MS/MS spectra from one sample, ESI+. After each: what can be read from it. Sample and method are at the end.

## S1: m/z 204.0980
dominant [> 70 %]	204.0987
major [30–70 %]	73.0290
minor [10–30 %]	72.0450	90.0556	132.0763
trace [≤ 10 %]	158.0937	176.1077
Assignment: Best ion formula, uncertain: C7H14N3O4+. (p = 0.82). RT = 383 s.
Peak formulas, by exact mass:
204.0987 C7H14N3O4+ (precursor)
158.0937 C6H12N3O2+
132.0763 C4H10N3O2+
90.0556 C3H8NO2+
73.0290 C3H5O2+
72.0450 C3H6NO+

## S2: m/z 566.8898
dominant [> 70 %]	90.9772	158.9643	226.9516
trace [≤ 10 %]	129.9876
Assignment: Likely inorganic or metal-containing ion. (p = 0.80). RT = 388 s

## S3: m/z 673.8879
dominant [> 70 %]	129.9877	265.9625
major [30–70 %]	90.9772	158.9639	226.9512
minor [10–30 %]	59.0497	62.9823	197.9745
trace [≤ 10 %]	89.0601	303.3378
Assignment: Likely inorganic or metal-containing ion. (p = 0.80). RT = 390 s

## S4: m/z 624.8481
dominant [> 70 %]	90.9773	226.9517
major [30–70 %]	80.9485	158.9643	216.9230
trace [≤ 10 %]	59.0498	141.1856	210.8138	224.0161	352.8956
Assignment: Likely inorganic or metal-containing ion. (p = 0.80). RT = 394 s

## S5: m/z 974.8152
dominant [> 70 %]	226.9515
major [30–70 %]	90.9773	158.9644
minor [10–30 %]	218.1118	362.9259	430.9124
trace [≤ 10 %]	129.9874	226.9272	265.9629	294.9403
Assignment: Likely salt cluster ion: C14H10O24F6Na13+. (p = 0.88). RT = 398 s

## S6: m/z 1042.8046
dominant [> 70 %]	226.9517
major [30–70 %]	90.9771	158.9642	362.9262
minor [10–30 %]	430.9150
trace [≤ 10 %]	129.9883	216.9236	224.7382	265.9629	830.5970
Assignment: Likely salt cluster ion: C15H11O26F6Na14+. (p = 0.90). RT = 400 s

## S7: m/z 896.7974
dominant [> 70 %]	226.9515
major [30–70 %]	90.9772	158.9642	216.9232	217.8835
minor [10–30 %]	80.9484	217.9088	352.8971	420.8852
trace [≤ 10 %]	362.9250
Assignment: Likely salt cluster ion: C12H12O24ClNa14+. (p = 0.86). RT = 405 s

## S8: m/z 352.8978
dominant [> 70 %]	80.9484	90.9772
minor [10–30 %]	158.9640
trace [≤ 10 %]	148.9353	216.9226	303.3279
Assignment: Likely inorganic or metal-containing ion. (p = 0.80). RT = 405 s

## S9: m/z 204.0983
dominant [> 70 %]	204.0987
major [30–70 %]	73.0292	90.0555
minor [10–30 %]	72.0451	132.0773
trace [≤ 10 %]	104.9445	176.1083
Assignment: Best ion formula, uncertain: C7H14N3O4+. (p = 0.82). RT = 413 s.
Peak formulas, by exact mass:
204.0987 C7H14N3O4+ (precursor)
132.0773 C4H10N3O2+
90.0555 C3H8NO2+
73.0292 C3H5O2+
72.0451 C3H6NO+

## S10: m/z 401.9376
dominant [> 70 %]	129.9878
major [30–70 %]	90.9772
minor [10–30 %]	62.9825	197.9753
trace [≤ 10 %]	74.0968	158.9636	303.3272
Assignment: Likely inorganic or metal-containing ion. (p = 0.80). RT = 417 s

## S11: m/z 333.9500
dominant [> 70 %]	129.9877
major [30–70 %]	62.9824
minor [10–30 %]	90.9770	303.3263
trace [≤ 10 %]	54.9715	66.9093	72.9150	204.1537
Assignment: Likely inorganic or metal-containing ion. (p = 0.80). RT = 419 s

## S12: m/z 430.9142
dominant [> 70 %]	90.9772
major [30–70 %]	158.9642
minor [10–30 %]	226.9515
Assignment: Likely salt cluster ion: C6H6O12Na7+. (p = 0.84). RT = 419 s

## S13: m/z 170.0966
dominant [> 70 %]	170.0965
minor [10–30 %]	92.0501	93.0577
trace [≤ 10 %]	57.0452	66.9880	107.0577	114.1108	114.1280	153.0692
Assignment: Composition C12H12N+; not identified further. Class: Benzene and substituted derivatives. This scan alone may not settle the call. (p = 0.98). RT = 422 s.
Peak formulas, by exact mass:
170.0965 C12H12N+ (precursor)
153.0692 C12H9+
93.0577 C6H7N+•
92.0501 C6H6N+

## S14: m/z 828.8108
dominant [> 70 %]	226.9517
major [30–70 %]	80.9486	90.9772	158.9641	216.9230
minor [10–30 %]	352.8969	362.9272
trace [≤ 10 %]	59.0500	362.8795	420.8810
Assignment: Likely salt cluster ion: C11H11O22ClNa13+. (p = 0.81). RT = 423 s

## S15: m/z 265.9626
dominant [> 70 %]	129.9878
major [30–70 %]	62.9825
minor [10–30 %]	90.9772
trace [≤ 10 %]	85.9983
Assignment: Likely inorganic or metal-containing ion. (p = 0.80). RT = 449 s

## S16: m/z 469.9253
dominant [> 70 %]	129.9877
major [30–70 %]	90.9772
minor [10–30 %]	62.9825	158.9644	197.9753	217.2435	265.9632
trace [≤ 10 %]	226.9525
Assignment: Likely inorganic or metal-containing ion. (p = 0.80). RT = 450 s

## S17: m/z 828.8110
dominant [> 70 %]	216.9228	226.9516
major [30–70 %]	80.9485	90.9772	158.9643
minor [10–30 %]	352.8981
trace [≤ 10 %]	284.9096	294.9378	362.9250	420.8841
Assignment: Likely salt cluster ion: C11H11O22ClNa13+. (p = 0.81). RT = 452 s

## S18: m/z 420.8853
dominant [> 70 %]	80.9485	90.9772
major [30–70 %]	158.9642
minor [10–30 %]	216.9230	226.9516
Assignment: Likely inorganic or metal-containing ion. (p = 0.80). RT = 452 s

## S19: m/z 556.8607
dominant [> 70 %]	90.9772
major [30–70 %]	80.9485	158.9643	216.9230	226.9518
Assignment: Likely inorganic or metal-containing ion. (p = 0.80). RT = 452 s

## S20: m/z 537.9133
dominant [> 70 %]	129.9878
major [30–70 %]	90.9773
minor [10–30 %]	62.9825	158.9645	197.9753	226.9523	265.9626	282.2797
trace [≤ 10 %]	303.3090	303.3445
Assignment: Likely inorganic or metal-containing ion. (p = 0.80). RT = 453 s

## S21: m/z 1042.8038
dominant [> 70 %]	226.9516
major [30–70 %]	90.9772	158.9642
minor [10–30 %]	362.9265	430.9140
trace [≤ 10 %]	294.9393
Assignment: Likely salt cluster ion: C15H11O26F6Na14+. (p = 0.90). RT = 453 s

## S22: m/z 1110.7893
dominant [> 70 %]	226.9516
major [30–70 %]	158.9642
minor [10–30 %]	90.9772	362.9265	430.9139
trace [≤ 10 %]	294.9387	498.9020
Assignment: Likely salt cluster ion: C16H12O28F6Na15+. (p = 0.89). RT = 453 s

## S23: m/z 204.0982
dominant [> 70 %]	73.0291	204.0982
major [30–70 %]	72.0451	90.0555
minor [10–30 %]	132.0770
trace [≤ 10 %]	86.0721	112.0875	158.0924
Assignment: Best ion formula, uncertain: C7H14N3O4+. (p = 0.82). RT = 453 s.
Peak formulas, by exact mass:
204.0982 C7H14N3O4+ (precursor)
158.0924 C6H12N3O2+
132.0770 C4H10N3O2+
112.0875 C5H10N3+
90.0555 C3H8NO2+
86.0721 C3H8N3+
73.0291 C3H5O2+
72.0451 C3H6NO+

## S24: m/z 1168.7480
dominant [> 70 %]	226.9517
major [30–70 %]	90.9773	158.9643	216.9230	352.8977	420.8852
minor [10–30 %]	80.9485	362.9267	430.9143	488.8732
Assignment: Likely salt cluster ion: C16O16ClF24Na10+. (p = 0.55). RT = 454 s

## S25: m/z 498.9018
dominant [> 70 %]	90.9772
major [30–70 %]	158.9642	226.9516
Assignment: Likely salt cluster ion: C7H3O10F6Na6+. (p = 0.96). RT = 454 s

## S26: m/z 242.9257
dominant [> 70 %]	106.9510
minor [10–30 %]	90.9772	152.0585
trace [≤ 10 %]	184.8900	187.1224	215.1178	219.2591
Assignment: Likely salt cluster ion: C3HO4F3Na2K+. (p = 0.96). RT = 455 s

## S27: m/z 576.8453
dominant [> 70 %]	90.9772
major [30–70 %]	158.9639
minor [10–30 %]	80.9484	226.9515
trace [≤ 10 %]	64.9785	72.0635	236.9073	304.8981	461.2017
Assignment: Likely inorganic or metal-containing ion. (p = 0.80). RT = 456 s

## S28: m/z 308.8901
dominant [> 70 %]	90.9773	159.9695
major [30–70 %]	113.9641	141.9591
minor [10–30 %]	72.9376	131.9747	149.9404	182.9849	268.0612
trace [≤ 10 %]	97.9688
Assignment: Likely inorganic or metal-containing ion. (p = 0.80). RT = 456 s

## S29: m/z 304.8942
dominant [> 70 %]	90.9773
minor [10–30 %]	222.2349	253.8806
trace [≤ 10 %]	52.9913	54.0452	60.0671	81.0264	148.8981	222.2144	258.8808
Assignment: Likely inorganic or metal-containing ion. (p = 0.80). RT = 461 s

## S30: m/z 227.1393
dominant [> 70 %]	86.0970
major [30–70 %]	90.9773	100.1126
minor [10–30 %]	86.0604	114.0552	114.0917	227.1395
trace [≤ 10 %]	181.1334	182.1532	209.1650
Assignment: Likely formula C11H18N2O3 ([M+H]+, ion C11H19N2O3+). (p = 0.79). RT = 461 s.
Possible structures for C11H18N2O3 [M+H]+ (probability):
0.15 cyclo(L-Leu-L-4-Hyp), CC(C)CC1NC(=O)C2CC(O)CN2C1=O
0.11 CC(C)CC1NC(=O)C2C(O)CCN2C1=O
0.06 CCC(C)C1NC(=O)C2CC(O)CN2C1=O
0.04 CCC(C)C1NC(=O)C2C(O)CCN2C1=O
0.03 CC(C)CC1N=C(O)C2CCC(O)N2C1=O
0.61 other
Peak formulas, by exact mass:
227.1395 C11H19N2O3+ (precursor)
181.1334 C10H17N2O+
114.0917 C6H12NO+
114.0552 C5H8NO2+
100.1126 C6H14N+
86.0970 C5H12N+
86.0604 C4H8NO+

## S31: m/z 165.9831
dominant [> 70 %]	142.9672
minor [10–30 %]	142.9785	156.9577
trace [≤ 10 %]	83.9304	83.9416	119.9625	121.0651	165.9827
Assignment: Likely inorganic or metal-containing ion. (p = 0.80). RT = 462 s

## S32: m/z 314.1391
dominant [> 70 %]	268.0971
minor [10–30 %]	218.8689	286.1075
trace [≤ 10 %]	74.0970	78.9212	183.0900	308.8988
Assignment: Tentatively Coumarin 314, CCOC(=O)c1cc2cc3c4c(c2oc1=O)CCCN4CCC3 (C18H19NO4, [M+H]+). (p = 0.66). RT = 465 s.
Possible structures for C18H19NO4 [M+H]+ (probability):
0.66 Coumarin 314, CCOC(=O)c1cc2cc3c4c(c2oc1=O)CCCN4CCC3
0.34 other
Peak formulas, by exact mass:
286.1075 C16H16NO4+
268.0971 C16H14NO3+
74.0970 C4H12N+

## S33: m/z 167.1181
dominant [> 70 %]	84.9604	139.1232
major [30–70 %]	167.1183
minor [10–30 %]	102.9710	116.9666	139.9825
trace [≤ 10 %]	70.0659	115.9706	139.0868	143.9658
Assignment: Best ion formula, uncertain: C9H15N2O+. RT = 470 s

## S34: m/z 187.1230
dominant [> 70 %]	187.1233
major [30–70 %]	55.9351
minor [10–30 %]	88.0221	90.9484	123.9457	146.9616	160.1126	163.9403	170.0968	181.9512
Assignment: Composition C12H15N2+; not identified further. This scan alone may not settle the call. RT = 470 s

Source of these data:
Run type: pooled QC
Dataset: ChemProp2-Xenobiotic Metabolism
